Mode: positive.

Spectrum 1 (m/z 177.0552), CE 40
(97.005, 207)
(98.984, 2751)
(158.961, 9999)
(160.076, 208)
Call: Reads as calcium adduct ion (CaC4H13N2O3+). Estimated probability 0.64. The spectrum may be mixed. Retention 13.8 min.

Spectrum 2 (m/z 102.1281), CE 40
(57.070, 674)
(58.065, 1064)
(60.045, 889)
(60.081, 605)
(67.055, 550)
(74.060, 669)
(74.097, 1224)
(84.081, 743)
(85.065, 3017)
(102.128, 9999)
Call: Ion formula C6H16N+; adduct and structure open. The spectrum may be mixed. Retention 13.8 min.

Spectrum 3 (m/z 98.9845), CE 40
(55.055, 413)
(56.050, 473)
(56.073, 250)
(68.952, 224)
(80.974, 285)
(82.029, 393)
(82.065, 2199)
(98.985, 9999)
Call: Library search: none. No confident formula. The spectrum may be mixed. Retention 13.8 min.

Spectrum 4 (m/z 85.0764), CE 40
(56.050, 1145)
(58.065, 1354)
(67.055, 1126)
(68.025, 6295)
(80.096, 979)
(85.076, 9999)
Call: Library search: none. No confident formula. Mass differences fit HCN to 58.065. Low-mass fragments fit 58.065 C3H8N+, 56.050 C3H6N+. Retention 13.8 min.

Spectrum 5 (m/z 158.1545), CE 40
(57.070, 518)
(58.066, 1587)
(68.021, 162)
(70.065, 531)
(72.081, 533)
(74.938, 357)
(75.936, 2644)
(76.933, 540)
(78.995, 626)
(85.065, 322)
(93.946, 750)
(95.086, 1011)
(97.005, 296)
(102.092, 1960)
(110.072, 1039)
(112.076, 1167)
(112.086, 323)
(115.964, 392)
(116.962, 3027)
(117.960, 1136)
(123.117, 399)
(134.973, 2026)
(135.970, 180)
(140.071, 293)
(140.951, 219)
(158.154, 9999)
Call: Best ion formula, uncertain: C9H20NO+. The spectrum may be mixed. Retention 13.9 min.

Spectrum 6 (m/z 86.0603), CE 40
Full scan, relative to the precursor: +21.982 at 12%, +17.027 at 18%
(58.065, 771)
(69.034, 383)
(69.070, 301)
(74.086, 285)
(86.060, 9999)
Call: Likely formula C4H7NO ([M+H]+, ion C4H8NO+). Estimated probability 0.71. Retention 13.9 min.
Peaks:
m/z 86.060 C4H8NO+ precursor
m/z 69.034 C4H5O+ (loss of NH3)
m/z 58.065 C3H8N+ (loss of CO)
Possible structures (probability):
Methacrylamide, C=C(C)C(N)=O as [M+H]+: 0.30
2-(aminomethyl)prop-2-enal, C=C(C=O)CN as [M+H]+: 0.05
3-aminobut-3-en-2-one, C=C(N)C(C)=O as [M+H]+: 0.04
3-aminoisobutanoic acid, CC(CN)C(=O)O as [M+H-H2O]+: 0.03
something else: 0.58

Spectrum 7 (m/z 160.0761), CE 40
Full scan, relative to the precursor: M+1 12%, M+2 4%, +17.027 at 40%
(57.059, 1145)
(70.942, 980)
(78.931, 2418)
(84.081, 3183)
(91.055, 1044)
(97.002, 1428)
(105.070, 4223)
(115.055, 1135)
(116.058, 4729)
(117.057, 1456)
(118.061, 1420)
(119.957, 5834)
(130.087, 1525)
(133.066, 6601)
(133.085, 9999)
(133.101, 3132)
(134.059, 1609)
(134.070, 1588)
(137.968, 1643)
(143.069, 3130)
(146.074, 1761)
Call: Best ion formula, uncertain: C10H10NO+. Much of the strong signal is not assigned to this ion. Retention 13.9 min.

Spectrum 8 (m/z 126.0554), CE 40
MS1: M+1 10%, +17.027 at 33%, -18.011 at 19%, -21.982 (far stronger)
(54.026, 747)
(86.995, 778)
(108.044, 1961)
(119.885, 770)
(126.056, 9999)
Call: Ion formula C6H8NO2+; adduct and structure open. Retention 13.9 min.

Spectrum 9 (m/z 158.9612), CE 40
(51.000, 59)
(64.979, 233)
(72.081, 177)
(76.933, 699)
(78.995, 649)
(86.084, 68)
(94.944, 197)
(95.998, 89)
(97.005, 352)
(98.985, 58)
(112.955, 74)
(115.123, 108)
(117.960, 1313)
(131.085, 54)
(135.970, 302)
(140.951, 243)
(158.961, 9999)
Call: Ion formula CH5O5P2+; adduct and structure open. Another ion of the same compound would help confirm this. Retention 13.9 min.

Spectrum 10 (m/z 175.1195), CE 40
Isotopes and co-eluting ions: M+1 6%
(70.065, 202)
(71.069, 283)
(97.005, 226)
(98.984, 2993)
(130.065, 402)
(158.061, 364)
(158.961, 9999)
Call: Ion formula C6H15N4O2+; adduct and structure open. A better scan would help confirm this. Much of the strong signal is not assigned to this ion. Retention 13.9 min.

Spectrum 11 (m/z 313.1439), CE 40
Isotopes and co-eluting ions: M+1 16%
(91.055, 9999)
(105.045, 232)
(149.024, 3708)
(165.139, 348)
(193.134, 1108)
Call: Likely Benzyl butyl phthalate, CCCCOC(=O)c1ccccc1C(=O)OCc1ccccc1 or a close isomer (C19H20O4, [M+H]+). Class: Benzene and substituted derivatives. Estimated probability 0.86. Retention 13.9 min.
Peaks:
m/z 149.024 C8H5O3+ (loss of C11H16O)
m/z 91.055 C7H7+
Possible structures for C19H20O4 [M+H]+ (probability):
Benzyl butyl phthalate, CCCCOC(=O)c1ccccc1C(=O)OCc1ccccc1: 0.86
something else: 0.14

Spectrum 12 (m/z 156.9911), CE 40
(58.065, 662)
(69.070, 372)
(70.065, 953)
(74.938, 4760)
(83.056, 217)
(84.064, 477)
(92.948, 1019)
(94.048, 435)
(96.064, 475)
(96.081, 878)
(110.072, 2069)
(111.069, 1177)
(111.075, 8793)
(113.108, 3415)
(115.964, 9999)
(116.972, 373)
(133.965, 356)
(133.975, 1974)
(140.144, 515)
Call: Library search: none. No confident formula. The spectrum may be mixed. Retention 13.9 min.

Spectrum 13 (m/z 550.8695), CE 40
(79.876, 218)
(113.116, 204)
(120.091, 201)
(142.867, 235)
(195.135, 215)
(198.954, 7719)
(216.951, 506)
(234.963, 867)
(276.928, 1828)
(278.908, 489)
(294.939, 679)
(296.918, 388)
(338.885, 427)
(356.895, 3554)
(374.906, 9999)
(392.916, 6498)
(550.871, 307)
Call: Likely inorganic or metal-containing ion. Estimated probability 0.80. The spectrum may be mixed. Retention 13.9 min.

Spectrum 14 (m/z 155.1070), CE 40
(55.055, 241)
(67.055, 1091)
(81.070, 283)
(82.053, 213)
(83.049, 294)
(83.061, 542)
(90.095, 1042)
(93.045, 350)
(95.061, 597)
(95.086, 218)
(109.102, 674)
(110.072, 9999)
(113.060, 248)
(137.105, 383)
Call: Likely formula C9H14O2 ([M+H]+, ion C9H15O2+). The spectrum may be mixed. Retention 13.9 min.

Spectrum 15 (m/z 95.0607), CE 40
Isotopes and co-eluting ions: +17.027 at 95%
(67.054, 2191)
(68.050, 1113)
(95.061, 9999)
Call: Likely formula C5H6N2 ([M+H]+, ion C5H7N2+). Retention 13.9 min.

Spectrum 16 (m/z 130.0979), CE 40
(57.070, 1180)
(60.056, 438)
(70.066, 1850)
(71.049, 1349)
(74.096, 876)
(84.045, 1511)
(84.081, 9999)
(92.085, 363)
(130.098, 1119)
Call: Likely formula C5H11N3O ([M+H]+, ion C5H12N3O+). The spectrum may be mixed. Retention 13.9 min.

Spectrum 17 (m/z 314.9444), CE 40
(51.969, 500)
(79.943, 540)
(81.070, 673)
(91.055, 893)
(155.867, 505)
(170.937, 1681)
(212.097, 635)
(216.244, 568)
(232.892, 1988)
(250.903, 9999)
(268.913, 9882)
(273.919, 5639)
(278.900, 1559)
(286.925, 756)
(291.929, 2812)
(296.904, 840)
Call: Likely inorganic or metal-containing ion. Estimated probability 0.80. Retention 13.9 min.

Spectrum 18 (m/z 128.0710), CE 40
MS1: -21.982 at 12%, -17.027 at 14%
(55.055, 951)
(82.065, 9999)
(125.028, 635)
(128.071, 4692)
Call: Likely formula C6H9NO2 ([M+H]+, ion C6H10NO2+). Class: Carboxylic acids and derivatives. Estimated probability 0.71. Retention 13.9 min.
Peaks:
m/z 128.071 C6H10NO2+ precursor
m/z 82.065 C5H8N+ (loss of CH2O2)
m/z 55.055 C4H7+ (loss of C2H3NO2)
Possible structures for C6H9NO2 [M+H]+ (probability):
2,3,4,5-tetrahydropyridine-2-carboxylic acid, O=C(O)C1CCCC=N1: 0.26
4-Methylene-proline, C=C1CNC(C(=O)O)C1: 0.12
5-methyl-2,3-dihydro-1H-pyrrole-2-carboxylic acid, CC1=CCC(C(=O)O)N1: 0.05
something else: 0.57

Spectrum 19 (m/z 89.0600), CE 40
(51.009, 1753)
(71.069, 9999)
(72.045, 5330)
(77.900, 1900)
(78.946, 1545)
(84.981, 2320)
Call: Best ion formula, uncertain: C4H9O2+. Possibly formed in the source. The spectrum may be mixed. Retention 13.9 min.

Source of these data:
Instrument: Thermo Q Exactive HF-X Orbitrap
Sample: method: positive ion data-dependent MS/MS; run type: pooled QC; material: Blood (serum); chromatography: HILIC; SeQuant ZIC- pHILIC (150 x 2.1mm,5um)
Dataset: Aromatic Microbial Metabolite Hippuric Acid Potentiates Pro-Inflammatory Responses in Macrophages through TLR-MyD88 Signaling and Lipid Remodeling - Non-targeted metabolomics of C57BL/6 mice infected with Escherichia coli
